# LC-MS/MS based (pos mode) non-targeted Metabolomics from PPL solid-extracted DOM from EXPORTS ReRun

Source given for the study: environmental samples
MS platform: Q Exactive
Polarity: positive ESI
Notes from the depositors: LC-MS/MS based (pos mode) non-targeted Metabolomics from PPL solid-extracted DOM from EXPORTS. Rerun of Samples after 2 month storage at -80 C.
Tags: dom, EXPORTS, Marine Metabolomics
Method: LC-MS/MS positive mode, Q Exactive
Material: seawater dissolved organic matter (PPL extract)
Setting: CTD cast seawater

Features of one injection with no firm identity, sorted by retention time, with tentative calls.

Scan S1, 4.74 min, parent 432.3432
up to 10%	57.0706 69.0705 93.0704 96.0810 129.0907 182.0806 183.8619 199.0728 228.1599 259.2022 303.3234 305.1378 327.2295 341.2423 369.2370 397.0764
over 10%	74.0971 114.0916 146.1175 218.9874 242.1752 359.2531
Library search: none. Candidate ion formulas, none certain: C22H46N3O5+ (score 0.21, explains 58%). Low-mass fragments fit 146.1175 C7H16NO2+, 114.0916 C6H12NO+, 96.0810 C6H10N+, 74.0971 C4H12N+, 69.0705 C5H9+.

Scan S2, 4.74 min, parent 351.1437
over 10%	93.0285 109.0650 [C7H9O+] 114.0917 135.0806 [C9H11O+] 145.1009 [C11H13+] 157.1012 [C12H13+] 159.0806 [C11H11O+] 159.1169 [C12H15+] 161.0957 [C11H13O+] 163.0757 [C10H11O2+] 171.1174 [C13H15+] 173.0957 [C12H13O+] 173.1325 [C13H17+] 185.0959 [C13H13O+] 187.1114 [C13H15O+] 189.0907 [C12H13O2+] 199.1108 201.1270 [C14H17O+] 203.1062 206.1119 213.0909 [C14H13O2+] 213.1275 [C15H17O+] 217.1228 [C14H17O2+] 227.1060 231.1012 231.1382 [C15H19O2+] 241.1220 245.1169 259.1323 269.1173 [C17H17O3+] 273.1127 [C16H17O4+] 287.1279 [C17H19O4+] 305.1395 [C17H21O5+] 315.1228 [C18H19O5+] 333.1336 [C18H21O6+] 351.1404
Ion C18H23O7+, likely [M+H]+ of C18H22O7; structure open.

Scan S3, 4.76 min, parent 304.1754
up to 10%	55.0550 57.0344 69.0706 [C5H9+] 71.0497 [C4H7O+] 74.0972 81.0342 93.9945 97.0651 109.0288 [C6H5O2+] 113.0601 [C6H9O2+] 115.0762 129.0916 140.0702 141.0550 [C7H9O3+] 146.1176 158.1056 159.0655 171.8392 180.1021 186.1368 204.1021 212.1514 222.1117 240.0953 254.1386 [C13H20NO4+] 258.1194 258.1524 286.1087 290.2309
over 10%	96.0811 [C6H10N+] 99.0444 [C5H7O2+] 114.0916 [C6H12NO+] 127.0391 [C6H7O3+] 240.1230 [C12H18NO4+]
Ion C14H26NO6+, likely [M+H]+ of C14H25NO6; structure open. Class: Fatty Acyls.

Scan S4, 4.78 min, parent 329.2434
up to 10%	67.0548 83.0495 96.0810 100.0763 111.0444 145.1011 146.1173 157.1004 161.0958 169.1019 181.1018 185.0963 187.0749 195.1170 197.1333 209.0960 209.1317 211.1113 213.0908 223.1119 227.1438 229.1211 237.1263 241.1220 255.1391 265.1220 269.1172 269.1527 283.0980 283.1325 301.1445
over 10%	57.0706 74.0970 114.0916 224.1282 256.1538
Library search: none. Candidate ion formulas, none certain: C17H33N2O4+ (score 0.30, explains 43%). Low-mass fragments fit 114.0916 C6H12NO+, 100.0763 C5H10NO+, 74.0970 C4H12N+.

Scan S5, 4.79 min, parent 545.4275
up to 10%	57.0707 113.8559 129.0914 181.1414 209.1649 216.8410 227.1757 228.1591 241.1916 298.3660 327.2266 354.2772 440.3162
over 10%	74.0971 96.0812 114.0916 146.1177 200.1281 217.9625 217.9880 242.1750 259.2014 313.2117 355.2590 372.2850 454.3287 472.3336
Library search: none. Formula: undetermined. Low-mass fragments fit 146.1177 C7H16NO2+, 129.0914 C7H13O2+, 114.0916 C6H12NO+, 96.0812 C6H10N+, 74.0971 C4H12N+.

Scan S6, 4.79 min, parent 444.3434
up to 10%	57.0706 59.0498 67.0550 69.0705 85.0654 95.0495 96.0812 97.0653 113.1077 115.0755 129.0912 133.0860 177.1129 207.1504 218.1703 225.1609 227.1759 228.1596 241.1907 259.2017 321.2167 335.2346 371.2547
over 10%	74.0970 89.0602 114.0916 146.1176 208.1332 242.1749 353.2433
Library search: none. Formula: undetermined. Low-mass fragments fit 146.1176 C7H16NO2+, 129.0912 C7H13O2+, 114.0916 C6H12NO+, 96.0812 C6H10N+, 95.0495 C6H7O+, 89.0602 C4H9O2+, 74.0970 C4H12N+.

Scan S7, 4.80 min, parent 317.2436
up to 10%	57.0706 [C4H9+] 69.0342 69.0705 105.0700 143.0851 [C11H11+] 145.1011 148.0758 157.1011 [C12H13+] 169.1008 [C13H13+] 171.1163 [C13H15+] 173.0965 183.1170 185.0952 187.1109 197.0955 197.1316 201.0907 201.1262 211.0750 211.1109 212.1288 215.1062 215.1427 225.1276 227.1419 229.1225 239.1056 243.1018 243.1384 253.1224 257.1178 271.1333 299.1275
over 10%	74.0970 [C4H12N+] 114.0917 [C6H12NO+] 180.1025
Tentative composition C16H33N2O4+. Another ion of the same compound would help confirm this.

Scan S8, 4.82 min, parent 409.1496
over 10%	74.0971 83.0498 [C5H7O+] 95.0495 [C6H7O+] 95.0857 [C7H11+] 107.0853 [C8H11+] 109.0650 [C7H9O+] 114.0912 135.0804 [C9H11O+] 157.1013 [C12H13+] 159.1174 [C12H15+] 171.1167 [C13H15+] 173.0966 [C12H13O+] 175.0757 [C11H11O2+] 185.0959 [C13H13O+] 189.0907 [C12H13O2+] 197.0966 [C14H13O+] 199.1117 [C14H15O+] 201.0915 [C13H13O2+] 211.1119 [C15H15O+] 215.1066 [C14H15O2+] 217.1226 [C14H17O2+] 227.1057 229.1225 [C15H17O2+] 239.1063 241.1216 243.1005 243.1377 [C16H19O2+] 250.1006 257.1170 [C16H17O3+] 267.1394 [C18H19O2+] 271.1322 281.1838 285.1124 [C17H17O4+] 285.1470 327.1209 345.1334 [C19H21O6+]
Tentative composition C20H25O9+.

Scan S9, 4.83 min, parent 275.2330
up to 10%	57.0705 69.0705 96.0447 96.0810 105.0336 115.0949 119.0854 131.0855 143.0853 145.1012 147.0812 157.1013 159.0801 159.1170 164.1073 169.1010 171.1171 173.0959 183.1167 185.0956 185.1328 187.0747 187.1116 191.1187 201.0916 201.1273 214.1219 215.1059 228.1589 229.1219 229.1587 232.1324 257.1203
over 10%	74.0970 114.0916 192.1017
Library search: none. Candidate ion formulas, none certain: C14H31N2O3+ (score 0.47, explains 46%). Low-mass fragments fit 114.0916 C6H12NO+, 74.0970 C4H12N+, 69.0705 C5H9+, 57.0705 C4H9+.

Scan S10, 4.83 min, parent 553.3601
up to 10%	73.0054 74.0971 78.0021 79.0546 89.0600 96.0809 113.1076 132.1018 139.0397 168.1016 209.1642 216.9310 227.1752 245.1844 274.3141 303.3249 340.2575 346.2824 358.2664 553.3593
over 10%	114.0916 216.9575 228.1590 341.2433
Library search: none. Formula: undetermined. Low-mass fragments fit 114.0916 C6H12NO+, 74.0971 C4H12N+.

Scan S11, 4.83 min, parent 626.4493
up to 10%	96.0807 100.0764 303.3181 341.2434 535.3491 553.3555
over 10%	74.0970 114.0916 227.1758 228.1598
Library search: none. Formula: undetermined. Low-mass fragments fit 114.0916 C6H12NO+, 100.0764 C5H10NO+, 96.0807 C6H10N+, 74.0970 C4H12N+.

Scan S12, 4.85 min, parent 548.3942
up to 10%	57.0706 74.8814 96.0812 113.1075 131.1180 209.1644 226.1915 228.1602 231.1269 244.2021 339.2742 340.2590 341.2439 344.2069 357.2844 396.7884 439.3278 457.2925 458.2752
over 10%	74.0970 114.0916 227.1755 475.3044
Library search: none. Formula: undetermined. Low-mass fragments fit 131.1180 C6H15N2O+, 114.0916 C6H12NO+, 74.0970 C4H12N+.

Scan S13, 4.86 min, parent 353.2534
up to 10%	57.0342 [C3H5O+] 69.0705 [C5H9+] 74.0970 79.0549 83.0497 97.0655 117.0912 [C6H13O2+] 119.0858 126.0551 129.0912 [C7H13O2+] 138.0555 145.1013 146.1175 149.0598 173.0967 177.0915 180.1394 187.1127 190.1227 191.1068 201.0918 201.1277 207.1492 215.1070 222.1122 229.1225 242.1754 243.1394 289.1436 321.2160
over 10%	59.0498 [C3H7O+] 95.0496 [C6H7O+] 96.0812 103.0757 [C5H11O2+] 114.0916 208.1332
Ion C17H37O7+, likely [M+H]+ of C17H36O7; structure open.

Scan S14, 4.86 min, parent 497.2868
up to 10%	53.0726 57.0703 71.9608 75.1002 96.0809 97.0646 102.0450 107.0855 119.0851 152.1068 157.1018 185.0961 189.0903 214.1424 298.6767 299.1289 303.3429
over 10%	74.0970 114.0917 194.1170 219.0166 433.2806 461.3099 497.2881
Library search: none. Formula: undetermined. Low-mass fragments fit 114.0917 C6H12NO+, 107.0855 C8H11+, 96.0809 C6H10N+, 74.0970 C4H12N+.

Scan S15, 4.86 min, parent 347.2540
up to 10%	57.0706 [C4H9+] 59.0498 69.0705 [C5H9+] 86.0606 97.0651 101.0600 [C5H9O2+] 114.0552 [C5H8NO2+] 126.0547 129.0911 [C7H13O2+] 146.1177 [C7H16NO2+] 182.1177 [C10H16NO2+] 192.1025 213.1275 214.1437 220.9869 227.1067 241.1228 255.1384 283.1337 301.1442 329.1399
over 10%	74.0970 [C4H12N+] 96.0812 [C6H10N+] 114.0915 [C6H12NO+] 129.0547 [C6H9O3+] 210.1124 228.1230 242.1385 274.1647 [C13H24NO5+]
Tentative composition C17H35N2O5+. Another ion of the same compound would help confirm this.

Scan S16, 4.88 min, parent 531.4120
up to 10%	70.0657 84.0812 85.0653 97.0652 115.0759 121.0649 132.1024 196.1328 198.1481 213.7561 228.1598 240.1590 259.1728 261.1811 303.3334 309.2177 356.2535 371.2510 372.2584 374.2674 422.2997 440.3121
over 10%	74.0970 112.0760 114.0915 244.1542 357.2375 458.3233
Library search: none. Formula: undetermined. Low-mass fragments fit 114.0915 C6H12NO+, 112.0760 C6H10NO+, 85.0653 C5H9O+, 84.0812 C5H10N+, 74.0970 C4H12N+.
